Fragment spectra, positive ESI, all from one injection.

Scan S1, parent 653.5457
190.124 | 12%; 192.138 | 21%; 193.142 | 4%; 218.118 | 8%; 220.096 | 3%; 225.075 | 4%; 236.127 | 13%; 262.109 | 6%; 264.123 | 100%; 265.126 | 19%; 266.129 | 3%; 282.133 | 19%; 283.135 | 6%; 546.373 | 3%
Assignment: Ion formula probably C38H73N2O6+. This ion alone may not settle the call. Confidence 0.68. RT 10.5 min.
Peak formulas, by exact mass: 192.138 C12H18NO+; 218.118 C13H16NO2+; 236.127 C13H18NO3+; 264.123 C14H18NO4+; 282.133 C14H20NO5+

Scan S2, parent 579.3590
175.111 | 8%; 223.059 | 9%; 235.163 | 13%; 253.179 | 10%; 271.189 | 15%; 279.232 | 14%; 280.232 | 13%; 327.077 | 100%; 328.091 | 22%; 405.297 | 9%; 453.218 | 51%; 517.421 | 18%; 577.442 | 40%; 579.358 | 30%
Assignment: Ion formula probably C36H52O4P+. Confidence 0.67. RT 10.5 min.
Peak formulas, by exact mass: 175.111 C12H15O+; 327.077 C18H16O4P+; 453.218 C27H34O4P+; 579.358 precursor
Possible structures for C36H51O4P [M+H]+ (probability): bis(2-nonylphenyl) phenyl phosphate, CCCCCCCCCc1ccccc1OP(=O)(Oc1ccccc1)Oc1ccccc1CCCCCCCCC: 0.20; bis(4-nonylphenyl) phenyl phosphate, CCCCCCCCCc1ccc(OP(=O)(Oc2ccccc2)Oc2ccc(CCCCCCCCC)cc2)cc1: 0.08; not listed: 0.72

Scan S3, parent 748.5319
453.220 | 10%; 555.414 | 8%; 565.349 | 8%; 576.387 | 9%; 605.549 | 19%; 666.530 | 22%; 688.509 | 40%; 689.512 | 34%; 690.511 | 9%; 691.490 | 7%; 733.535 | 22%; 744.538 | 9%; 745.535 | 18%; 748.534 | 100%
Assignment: Ion formula probably C41H75NNaO9+. This ion alone may not settle the call. RT 10.5 min.

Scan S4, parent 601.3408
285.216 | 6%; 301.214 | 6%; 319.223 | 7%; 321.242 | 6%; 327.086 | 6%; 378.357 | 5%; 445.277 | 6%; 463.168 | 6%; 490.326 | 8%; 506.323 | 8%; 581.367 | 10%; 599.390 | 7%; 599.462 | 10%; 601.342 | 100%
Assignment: Ion formula probably C36H51NaO4P+. This ion alone may not settle the call. RT 10.5 min.

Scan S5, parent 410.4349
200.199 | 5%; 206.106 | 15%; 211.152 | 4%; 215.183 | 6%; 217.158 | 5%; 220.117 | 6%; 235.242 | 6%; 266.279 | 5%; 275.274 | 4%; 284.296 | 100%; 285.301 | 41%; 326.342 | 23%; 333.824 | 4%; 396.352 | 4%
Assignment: Ion formula probably C27H56NO+. RT 10.5 min.

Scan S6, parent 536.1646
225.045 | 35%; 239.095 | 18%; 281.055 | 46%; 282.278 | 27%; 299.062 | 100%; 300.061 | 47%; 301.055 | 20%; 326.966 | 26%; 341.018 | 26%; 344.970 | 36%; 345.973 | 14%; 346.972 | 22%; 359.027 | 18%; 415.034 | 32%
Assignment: Likely siloxane background ion. Confidence 0.95. RT 10.6 min.

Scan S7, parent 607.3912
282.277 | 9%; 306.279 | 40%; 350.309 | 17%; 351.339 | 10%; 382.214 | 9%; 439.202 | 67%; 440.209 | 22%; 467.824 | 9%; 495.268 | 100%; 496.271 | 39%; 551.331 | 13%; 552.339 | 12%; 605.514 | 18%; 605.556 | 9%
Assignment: Ion formula probably C38H56O4P+. Confidence 0.57. RT 10.6 min.
Peak formulas, by exact mass: 439.202 C26H32O4P+; 440.209 C26H33O4P+•; 495.268 C30H40O4P+

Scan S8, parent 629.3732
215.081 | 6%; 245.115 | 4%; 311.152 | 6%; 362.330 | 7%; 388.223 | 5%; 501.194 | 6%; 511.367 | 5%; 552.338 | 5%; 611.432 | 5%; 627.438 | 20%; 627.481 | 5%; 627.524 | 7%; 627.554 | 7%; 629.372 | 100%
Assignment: Ion formula probably C38H55NaO4P+. This ion alone may not settle the call. RT 10.6 min.

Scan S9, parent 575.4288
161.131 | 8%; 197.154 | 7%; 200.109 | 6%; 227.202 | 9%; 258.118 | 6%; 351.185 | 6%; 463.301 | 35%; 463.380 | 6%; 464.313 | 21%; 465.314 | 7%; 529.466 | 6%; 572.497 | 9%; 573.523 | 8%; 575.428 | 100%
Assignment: Ion formula probably C33H60NaO6+. A better scan would help confirm this. RT 10.6 min.

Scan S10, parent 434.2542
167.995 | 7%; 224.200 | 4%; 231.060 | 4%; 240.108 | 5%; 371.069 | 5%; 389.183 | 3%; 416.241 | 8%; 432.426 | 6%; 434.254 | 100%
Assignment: Ion formula probably C24H36NO6+. A better scan would help confirm this. RT 10.7 min.

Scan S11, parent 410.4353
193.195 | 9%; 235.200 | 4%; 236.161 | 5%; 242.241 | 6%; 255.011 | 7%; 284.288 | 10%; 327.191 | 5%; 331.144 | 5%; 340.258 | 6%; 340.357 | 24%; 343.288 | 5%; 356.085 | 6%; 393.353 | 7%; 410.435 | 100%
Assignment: Ion formula probably C27H56NO+. RT 10.7 min.

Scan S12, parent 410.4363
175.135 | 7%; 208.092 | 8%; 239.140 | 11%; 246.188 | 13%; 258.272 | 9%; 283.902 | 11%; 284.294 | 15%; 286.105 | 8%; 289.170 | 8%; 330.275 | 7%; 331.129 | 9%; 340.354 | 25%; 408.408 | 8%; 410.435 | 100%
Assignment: Ion formula probably C27H56NO+. A better scan would help confirm this. RT 10.7 min.

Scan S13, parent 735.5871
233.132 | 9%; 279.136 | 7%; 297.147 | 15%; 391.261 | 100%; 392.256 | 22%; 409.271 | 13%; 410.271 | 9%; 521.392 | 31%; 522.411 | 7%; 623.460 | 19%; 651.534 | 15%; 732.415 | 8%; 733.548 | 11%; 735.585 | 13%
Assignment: Ion formula probably C43H79N2O7+. Confidence 0.59. RT 10.7 min.
Peak formulas, by exact mass: 233.132 C18H17+; 297.147 C19H21O3+; 391.261 C27H35O2+; 392.256 C23H36O5+•; 409.271 C22H37N2O5+; 623.460 C35H63N2O7+; 735.585 precursor

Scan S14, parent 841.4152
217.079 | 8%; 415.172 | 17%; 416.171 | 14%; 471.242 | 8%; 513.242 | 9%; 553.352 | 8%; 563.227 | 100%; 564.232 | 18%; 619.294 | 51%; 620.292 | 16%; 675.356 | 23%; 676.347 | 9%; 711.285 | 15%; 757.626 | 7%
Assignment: Ion formula probably C49H61O12+. A better scan would help confirm this. RT 10.7 min.

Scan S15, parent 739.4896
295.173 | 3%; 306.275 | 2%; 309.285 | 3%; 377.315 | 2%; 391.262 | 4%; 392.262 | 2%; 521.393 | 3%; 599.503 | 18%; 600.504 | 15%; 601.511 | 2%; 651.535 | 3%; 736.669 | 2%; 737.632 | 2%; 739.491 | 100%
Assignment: Ion formula probably C41H72O9P+. This ion alone may not settle the call. Confidence 0.68. RT 11.0 min.
Peak formulas, by exact mass: 599.503 C39H67O4+; 739.491 precursor

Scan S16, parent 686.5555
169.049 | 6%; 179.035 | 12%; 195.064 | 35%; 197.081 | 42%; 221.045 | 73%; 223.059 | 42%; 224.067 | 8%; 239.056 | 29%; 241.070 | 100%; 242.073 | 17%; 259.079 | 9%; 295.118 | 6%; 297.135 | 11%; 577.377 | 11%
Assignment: Ion formula probably C39H76NO8+. A better scan would help confirm this. Confidence 0.80. RT 11.0 min.
Peak formulas, by exact mass: 169.049 C8H9O4+; 195.064 C10H11O4+; 197.081 C10H13O4+; 221.045 C11H9O5+; 239.056 C11H11O6+; 241.070 C11H13O6+; 295.118 C15H19O6+

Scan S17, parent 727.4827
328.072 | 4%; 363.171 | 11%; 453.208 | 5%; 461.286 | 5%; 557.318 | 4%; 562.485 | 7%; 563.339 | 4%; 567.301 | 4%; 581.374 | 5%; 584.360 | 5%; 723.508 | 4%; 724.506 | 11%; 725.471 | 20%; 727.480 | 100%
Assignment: Ion formula probably C45H69NaO4P+. This ion alone may not settle the call. RT 11.0 min.

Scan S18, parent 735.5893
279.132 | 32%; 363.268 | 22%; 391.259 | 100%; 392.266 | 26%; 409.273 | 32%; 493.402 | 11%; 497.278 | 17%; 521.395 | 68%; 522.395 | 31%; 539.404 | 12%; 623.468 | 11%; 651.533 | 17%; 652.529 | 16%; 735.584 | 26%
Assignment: Ion formula probably C43H79N2O7+. Confidence 0.59. RT 11.0 min.
Peak formulas, by exact mass: 363.268 C26H35O+; 391.259 C22H35N2O4+; 392.266 C22H36N2O4+•; 493.402 C29H53N2O4+; 521.395 C30H53N2O5+; 539.404 C30H55N2O6+; 652.529 C42H70NO4+; 735.584 precursor

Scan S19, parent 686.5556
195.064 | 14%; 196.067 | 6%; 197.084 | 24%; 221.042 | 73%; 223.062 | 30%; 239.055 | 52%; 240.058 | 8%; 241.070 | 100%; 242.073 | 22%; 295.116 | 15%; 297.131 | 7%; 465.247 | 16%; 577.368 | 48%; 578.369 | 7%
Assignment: Ion formula probably C39H76NO8+. A better scan would help confirm this. RT 11.0 min.

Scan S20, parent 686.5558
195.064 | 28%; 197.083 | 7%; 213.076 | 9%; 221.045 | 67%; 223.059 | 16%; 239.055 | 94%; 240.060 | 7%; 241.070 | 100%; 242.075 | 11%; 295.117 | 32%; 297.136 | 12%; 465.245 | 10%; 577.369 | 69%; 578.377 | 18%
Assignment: Ion formula probably C39H76NO8+. A better scan would help confirm this. Confidence 0.77. RT 11.0 min.
Peak formulas, by exact mass: 195.064 C10H11O4+; 213.076 C10H13O5+; 221.045 C11H9O5+; 239.055 C11H11O6+; 241.070 C11H13O6+; 295.117 C15H19O6+

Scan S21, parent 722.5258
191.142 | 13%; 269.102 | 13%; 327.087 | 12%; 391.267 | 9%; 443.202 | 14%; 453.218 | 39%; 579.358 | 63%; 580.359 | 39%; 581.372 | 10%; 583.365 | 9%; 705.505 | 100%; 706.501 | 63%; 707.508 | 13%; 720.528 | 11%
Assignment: Ion formula probably C45H73NO4P+. This ion alone may not settle the call. RT 11.0 min.

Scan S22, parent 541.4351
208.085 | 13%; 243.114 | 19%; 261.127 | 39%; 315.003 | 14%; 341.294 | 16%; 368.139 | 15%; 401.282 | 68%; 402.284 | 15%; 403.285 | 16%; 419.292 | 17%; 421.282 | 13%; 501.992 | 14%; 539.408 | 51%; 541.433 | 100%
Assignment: Ion formula probably C30H63NaO4P+. A better scan would help confirm this. RT 11.1 min.

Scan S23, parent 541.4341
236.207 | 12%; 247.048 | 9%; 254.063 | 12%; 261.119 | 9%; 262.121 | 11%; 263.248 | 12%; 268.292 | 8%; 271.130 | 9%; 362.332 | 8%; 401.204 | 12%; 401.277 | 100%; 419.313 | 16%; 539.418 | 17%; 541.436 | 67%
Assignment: Ion formula probably C30H63NaO4P+. A better scan would help confirm this. RT 11.1 min.

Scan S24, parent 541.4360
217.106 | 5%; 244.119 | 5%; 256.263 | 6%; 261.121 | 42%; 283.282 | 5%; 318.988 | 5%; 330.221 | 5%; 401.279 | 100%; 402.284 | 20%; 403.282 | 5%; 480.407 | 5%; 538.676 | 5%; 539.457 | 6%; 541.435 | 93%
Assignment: Ion formula probably C30H63NaO4P+. A better scan would help confirm this. Confidence 0.69. RT 11.1 min.
Peak formulas, by exact mass: 401.279 C20H43NaO4P+; 541.435 precursor

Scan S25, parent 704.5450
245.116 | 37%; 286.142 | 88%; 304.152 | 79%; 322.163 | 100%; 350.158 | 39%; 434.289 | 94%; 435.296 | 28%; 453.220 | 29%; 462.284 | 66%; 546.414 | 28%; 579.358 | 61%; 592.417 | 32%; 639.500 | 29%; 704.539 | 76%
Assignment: Tentative formulas, best first: C42H74NO7+, score 0.62. Top candidate: [M+H]+ of C42H73NO7. Assuming C42H74NO7+: fragment formulas: 639.500 C41H67O5+, 546.414 C33H56NO5+, 462.284 C26H40NO6+, 434.289 C25H40NO5+, 322.163 C17H24NO5+, 286.142 C17H20NO3+. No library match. RT 11.1 min.

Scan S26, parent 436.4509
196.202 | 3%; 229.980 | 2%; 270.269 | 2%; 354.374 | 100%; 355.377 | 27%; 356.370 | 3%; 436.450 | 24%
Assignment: Ion formula C29H58NO+; adduct and structure open. A better scan would help confirm this. Confidence 0.93. RT 11.2 min.
Peak formulas, by exact mass: 354.374 C23H48NO+; 436.450 precursor

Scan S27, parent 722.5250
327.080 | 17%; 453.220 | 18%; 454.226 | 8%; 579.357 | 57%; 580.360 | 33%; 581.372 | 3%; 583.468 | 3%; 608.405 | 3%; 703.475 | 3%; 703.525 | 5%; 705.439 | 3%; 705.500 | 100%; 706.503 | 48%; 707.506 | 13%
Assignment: Losses from the precursor: NH3 to 705.500. Tentative formulas, best first: C47H68N3O3+, score 0.77. Assuming C47H68N3O3+: assigned ions: 705.500 C47H65N2O3+, 579.357 C38H47N2O3+. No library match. RT 11.2 min.

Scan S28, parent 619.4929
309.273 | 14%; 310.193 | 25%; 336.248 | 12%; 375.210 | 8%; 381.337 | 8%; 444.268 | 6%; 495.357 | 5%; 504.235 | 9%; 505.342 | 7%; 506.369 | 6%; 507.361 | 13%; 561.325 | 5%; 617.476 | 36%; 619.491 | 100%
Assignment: Ion formula probably C38H67O6+. RT 11.2 min.

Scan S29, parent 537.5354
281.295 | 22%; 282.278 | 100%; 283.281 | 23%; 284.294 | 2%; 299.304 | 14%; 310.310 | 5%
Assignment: [M+H]+ of C34H68N2O2; a weak lead is N-[2-(hexadecanoylamino)ethyl]hexadecanamide, CCCCCCCCCCCCCCCC(=O)NCCNC(=O)CCCCCCCCCCCCCCC or something close to it. Class: Fatty Acyls. Confidence 0.67. RT 11.4 min.
Peak formulas, by exact mass: 281.295 C18H37N2+; 282.278 C18H36NO+; 299.304 C18H39N2O+; 310.310 C20H40NO+
Possible structures for C34H68N2O2 [M+H]+ (probability): N-[2-(hexadecanoylamino)ethyl]hexadecanamide, CCCCCCCCCCCCCCCC(=O)NCCNC(=O)CCCCCCCCCCCCCCC: 0.67; not listed: 0.33

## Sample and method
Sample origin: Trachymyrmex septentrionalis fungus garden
Instrument: maXis
Run details: method: C18 reversed phase, ESI, maXis Q-TOF; extract: dichloromethane/methanol; material: fungus garden
Data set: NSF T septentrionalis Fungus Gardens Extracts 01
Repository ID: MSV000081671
